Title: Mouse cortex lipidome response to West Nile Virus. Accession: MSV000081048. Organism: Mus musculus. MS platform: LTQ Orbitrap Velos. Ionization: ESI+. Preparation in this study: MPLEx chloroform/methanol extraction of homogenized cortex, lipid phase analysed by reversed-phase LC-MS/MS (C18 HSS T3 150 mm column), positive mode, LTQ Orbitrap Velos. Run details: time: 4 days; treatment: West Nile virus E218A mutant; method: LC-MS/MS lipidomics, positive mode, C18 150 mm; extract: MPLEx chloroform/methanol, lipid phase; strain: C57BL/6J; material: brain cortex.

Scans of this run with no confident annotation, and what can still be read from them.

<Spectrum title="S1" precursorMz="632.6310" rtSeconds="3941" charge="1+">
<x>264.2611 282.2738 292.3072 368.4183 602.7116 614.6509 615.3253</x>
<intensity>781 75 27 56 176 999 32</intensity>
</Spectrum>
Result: Tentative composition C42H82NO2+. A better scan would help confirm this. Some main peaks are unassigned, so the spectrum may be mixed.

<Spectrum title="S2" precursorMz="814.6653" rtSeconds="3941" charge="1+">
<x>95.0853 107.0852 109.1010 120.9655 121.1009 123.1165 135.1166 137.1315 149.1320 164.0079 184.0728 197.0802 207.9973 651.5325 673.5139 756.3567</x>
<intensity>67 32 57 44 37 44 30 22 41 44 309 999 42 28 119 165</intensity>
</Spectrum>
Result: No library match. Formula: undetermined. Fragments with one fitting formula: 109.1010 C8H13+, 95.0853 C7H11+.

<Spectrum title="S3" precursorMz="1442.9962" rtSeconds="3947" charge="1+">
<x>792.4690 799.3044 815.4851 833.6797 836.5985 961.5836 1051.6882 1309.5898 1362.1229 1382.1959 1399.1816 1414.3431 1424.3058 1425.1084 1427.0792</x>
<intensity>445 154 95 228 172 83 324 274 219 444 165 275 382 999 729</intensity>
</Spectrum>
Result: Tentative composition C79H146NO17P2+. A better scan would help confirm this. Some main peaks are unassigned, so the spectrum may be mixed.

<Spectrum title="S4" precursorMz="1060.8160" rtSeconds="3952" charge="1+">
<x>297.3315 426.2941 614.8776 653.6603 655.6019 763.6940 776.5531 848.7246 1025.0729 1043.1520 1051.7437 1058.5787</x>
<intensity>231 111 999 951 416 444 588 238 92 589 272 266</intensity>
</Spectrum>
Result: Tentative composition C63H113NO9P+. What was isolated is the M+2 isotope of that ion.

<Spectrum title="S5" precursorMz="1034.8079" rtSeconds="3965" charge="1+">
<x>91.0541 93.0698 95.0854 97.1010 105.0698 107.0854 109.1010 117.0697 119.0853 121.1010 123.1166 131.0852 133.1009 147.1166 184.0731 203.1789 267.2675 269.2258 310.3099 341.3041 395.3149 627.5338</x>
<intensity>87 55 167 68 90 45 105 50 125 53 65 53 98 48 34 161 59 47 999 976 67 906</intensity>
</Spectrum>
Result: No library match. Formula: undetermined. Fragments with one fitting formula: 133.1009 C10H13+, 131.0852 C10H11+, 123.1166 C9H15+, 121.1010 C9H13+, 119.0853 C9H11+, 109.1010 C8H13+, 105.0698 C8H9+, 97.1010 C7H13+, 95.0854 C7H11+, 93.0698 C7H9+, 91.0541 C7H7+.

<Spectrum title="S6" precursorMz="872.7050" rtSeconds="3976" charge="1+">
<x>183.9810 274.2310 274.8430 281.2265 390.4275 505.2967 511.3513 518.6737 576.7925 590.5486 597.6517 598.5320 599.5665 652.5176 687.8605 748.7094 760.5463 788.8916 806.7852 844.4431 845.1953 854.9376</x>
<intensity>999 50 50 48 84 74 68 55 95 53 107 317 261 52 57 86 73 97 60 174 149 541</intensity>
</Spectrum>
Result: Tentative composition C50H99NO8P+. A better scan would help confirm this.

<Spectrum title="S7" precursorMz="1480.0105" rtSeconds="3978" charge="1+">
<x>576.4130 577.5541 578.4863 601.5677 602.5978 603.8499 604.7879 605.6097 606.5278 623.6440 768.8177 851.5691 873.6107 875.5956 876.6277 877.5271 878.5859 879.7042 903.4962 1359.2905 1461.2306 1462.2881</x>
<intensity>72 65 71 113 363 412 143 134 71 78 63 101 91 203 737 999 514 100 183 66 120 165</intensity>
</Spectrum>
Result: Tentative composition C81H148NaO17P2+. What was isolated is the M+2 isotope of that ion.

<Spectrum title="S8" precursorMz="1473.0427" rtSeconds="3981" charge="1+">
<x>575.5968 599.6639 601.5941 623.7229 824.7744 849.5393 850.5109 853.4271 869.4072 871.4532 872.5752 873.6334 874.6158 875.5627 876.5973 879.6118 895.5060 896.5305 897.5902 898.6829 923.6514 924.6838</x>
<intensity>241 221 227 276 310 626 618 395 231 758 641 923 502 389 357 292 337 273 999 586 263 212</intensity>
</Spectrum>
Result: Tentative composition C81H152NO17P2+. This ion alone may not settle the call. Some main peaks are unassigned, so the spectrum may be mixed.

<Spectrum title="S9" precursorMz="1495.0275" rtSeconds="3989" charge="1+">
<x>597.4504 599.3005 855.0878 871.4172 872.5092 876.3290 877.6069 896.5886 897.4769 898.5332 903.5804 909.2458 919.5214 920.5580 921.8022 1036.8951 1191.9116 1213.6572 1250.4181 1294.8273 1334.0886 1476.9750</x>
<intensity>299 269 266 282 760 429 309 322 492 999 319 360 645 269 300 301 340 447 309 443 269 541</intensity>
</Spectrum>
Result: Tentative composition C81H151NNaO17P2+. This ion alone may not settle the call. Some main peaks are unassigned, so the spectrum may be mixed.

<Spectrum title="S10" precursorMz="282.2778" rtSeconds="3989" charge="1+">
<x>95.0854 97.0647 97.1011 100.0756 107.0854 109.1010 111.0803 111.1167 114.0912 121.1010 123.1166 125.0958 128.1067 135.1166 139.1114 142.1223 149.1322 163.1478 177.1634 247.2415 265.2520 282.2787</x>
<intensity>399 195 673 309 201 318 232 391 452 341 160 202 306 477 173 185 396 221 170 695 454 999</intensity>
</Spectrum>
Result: Tentatively the lipid FA 18:1 amide (C18H35NO, [M+H]+).
Peak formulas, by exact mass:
95.0854 = C7H11+
97.0647 = C6H9O+
97.1011 = C7H13+
100.0756 = C5H10NO+
107.0854 = C8H11+
109.1010 = C8H13+
111.0803 = C7H11O+
111.1167 = C8H15+
114.0912 = C6H12NO+
121.1010 = C9H13+
123.1166 = C9H15+
125.0958 = C8H13O+
128.1067 = C7H14NO+
135.1166 = C10H15+
139.1114 = C9H15O+
142.1223 = C8H16NO+
149.1322 = C11H17+
247.2415 = C18H31+
265.2520 = C18H33O+
282.2787 = C18H36NO+ (precursor)

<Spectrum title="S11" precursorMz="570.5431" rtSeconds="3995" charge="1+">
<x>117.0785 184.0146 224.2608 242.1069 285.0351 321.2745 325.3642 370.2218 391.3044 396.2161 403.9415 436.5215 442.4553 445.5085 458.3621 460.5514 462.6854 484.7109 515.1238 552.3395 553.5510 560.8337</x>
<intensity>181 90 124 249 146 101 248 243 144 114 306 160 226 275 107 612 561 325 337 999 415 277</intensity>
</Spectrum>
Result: Tentative composition C35H72NO4+. A better scan would help confirm this.

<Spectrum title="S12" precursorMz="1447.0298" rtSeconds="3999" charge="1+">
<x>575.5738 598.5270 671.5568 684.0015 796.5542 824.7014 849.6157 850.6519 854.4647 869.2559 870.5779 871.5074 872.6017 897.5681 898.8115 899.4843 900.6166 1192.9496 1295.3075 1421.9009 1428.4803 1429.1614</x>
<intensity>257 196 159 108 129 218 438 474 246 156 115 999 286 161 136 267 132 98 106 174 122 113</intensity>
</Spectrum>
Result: Tentative composition C79H150NO17P2+. This ion alone may not settle the call. Some main peaks are unassigned, so the spectrum may be mixed.

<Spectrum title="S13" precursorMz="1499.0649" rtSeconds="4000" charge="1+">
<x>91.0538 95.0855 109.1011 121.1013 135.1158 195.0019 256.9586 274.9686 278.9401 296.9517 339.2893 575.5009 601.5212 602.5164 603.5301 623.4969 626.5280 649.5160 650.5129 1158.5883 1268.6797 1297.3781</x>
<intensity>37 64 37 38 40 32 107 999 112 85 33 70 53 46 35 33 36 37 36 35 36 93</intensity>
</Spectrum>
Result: Tentative composition C83H154NO17P2+. A better scan would help confirm this.
Peak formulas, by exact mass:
95.0855 = C7H11+
135.1158 = C10H15+

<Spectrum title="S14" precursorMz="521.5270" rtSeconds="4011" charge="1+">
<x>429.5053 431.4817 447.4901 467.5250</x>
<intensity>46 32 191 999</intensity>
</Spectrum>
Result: Reads as inorganic or metal-containing ion. A better scan would help confirm this.

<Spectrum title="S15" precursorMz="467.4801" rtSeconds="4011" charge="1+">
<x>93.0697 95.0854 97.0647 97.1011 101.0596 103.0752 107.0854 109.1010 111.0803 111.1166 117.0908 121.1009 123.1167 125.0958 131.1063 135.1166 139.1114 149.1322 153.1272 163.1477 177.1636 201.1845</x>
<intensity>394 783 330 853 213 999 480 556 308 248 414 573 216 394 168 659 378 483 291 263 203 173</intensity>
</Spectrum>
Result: Likely formula C31H62O2 ([M+H]+, ion C31H63O2+). Class: Fatty Acyls.
Peak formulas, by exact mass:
93.0697 = C7H9+
95.0854 = C7H11+
97.0647 = C6H9O+
97.1011 = C7H13+
101.0596 = C5H9O2+
103.0752 = C5H11O2+
107.0854 = C8H11+
109.1010 = C8H13+
111.0803 = C7H11O+
111.1166 = C8H15+
117.0908 = C6H13O2+
121.1009 = C9H13+
123.1167 = C9H15+
125.0958 = C8H13O+
131.1063 = C7H15O2+
135.1166 = C10H15+
139.1114 = C9H15O+
149.1322 = C11H17+
153.1272 = C10H17O+
163.1477 = C12H19+
177.1636 = C13H21+
201.1845 = C12H25O2+
Ranked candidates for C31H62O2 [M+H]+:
Methyl triacontanoate, CCCCCCCCCCCCCCCCCCCCCCCCCCCCCC(=O)OC (0.12)
other (0.88)

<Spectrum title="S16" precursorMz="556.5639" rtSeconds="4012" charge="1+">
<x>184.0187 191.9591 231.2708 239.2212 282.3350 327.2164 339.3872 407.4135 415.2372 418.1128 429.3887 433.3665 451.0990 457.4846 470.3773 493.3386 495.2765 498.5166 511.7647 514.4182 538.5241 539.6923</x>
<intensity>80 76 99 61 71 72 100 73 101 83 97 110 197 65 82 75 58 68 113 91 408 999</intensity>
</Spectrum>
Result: Tentative composition C35H74NO3+. A better scan would help confirm this.

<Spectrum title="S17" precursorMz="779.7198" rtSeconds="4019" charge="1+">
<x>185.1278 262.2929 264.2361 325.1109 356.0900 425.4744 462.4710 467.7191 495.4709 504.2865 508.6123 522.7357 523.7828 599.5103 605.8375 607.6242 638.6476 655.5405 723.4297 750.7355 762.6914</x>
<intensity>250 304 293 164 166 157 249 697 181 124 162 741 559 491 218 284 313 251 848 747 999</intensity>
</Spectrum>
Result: Tentative composition C48H95N2O5+. This ion alone may not settle the call.

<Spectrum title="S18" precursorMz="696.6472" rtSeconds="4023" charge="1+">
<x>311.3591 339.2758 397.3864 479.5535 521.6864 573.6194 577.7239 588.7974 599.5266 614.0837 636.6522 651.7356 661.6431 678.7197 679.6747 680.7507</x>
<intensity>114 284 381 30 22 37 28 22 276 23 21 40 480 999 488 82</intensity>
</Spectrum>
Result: Tentative composition C43H86NO5+. Some main peaks are unassigned, so the spectrum may be mixed.

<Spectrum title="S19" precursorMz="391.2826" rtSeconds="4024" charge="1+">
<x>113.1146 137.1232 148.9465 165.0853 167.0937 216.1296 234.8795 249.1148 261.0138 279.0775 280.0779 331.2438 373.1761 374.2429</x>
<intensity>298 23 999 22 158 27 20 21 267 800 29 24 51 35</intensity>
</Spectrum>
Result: The ion is C24H39O4+. A better scan would help confirm this. Some main peaks are unassigned, so the spectrum may be mixed.

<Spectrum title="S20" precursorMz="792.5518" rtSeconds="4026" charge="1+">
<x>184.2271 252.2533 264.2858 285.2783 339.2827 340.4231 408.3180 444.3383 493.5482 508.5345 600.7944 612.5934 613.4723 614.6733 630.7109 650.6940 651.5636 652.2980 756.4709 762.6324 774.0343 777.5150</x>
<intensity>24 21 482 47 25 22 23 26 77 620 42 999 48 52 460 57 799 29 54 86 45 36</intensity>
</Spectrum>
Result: Tentative composition C45H79NO8P+. Some main peaks are unassigned, so the spectrum may be mixed.

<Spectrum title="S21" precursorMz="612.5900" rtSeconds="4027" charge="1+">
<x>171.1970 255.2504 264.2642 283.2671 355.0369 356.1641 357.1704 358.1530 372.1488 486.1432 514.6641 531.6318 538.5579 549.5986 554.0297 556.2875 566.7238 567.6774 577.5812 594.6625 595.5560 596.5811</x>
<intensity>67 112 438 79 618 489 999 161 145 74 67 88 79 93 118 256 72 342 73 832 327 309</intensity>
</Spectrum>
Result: Likely formula C38H74O4 ([M+NH4]+, ion C38H78NO4+). Some main peaks are unassigned, so the spectrum may be mixed.

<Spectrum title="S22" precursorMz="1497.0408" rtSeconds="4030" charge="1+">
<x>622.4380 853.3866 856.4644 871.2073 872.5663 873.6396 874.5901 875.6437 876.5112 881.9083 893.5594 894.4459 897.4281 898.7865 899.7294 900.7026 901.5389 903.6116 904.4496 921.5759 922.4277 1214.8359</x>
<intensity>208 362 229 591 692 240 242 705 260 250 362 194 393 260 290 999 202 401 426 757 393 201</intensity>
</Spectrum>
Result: Tentative composition C81H153NNaO17P2+. This ion alone may not settle the call. Some main peaks are unassigned, so the spectrum may be mixed.
